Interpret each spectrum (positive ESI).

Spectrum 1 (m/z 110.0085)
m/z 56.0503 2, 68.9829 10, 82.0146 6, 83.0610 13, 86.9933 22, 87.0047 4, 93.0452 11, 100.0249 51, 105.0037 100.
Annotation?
Likely magnesium adduct ion: MgC3H4NO2+. Eluted at 0.3 min.

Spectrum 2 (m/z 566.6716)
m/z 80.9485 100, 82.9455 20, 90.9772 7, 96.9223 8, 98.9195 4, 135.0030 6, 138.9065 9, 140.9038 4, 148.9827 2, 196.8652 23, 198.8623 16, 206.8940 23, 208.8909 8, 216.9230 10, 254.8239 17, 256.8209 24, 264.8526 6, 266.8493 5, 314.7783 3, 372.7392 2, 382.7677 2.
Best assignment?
Likely inorganic or metal-containing ion. Eluted at 0.3 min.

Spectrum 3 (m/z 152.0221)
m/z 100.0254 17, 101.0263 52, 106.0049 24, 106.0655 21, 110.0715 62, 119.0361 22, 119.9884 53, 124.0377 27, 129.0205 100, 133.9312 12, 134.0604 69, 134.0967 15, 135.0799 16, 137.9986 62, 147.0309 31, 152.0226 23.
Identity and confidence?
Unassigned. Eluted at 0.3 min.

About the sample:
Sample origin: Homo sapiens
Acquired on: Q Exactive
Clinical group: healthy
Material: cerebrospinal fluid
Method: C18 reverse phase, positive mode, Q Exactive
Extract: methanol-water (4:1)
Project: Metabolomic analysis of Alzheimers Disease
